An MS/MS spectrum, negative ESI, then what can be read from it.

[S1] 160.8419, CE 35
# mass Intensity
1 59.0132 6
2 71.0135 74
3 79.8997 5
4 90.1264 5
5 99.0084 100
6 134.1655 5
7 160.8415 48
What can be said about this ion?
Formula: undetermined. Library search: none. tR 112 s.

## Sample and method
Sample origin: Vibrio cholerae
MS platform: Thermo Fusion Orbitrap
Genotype: wild type
Method: hilic neg
Strain: N16961 background
Material: bacterial cells
This injection: sample source: Bacterial origin
Dataset: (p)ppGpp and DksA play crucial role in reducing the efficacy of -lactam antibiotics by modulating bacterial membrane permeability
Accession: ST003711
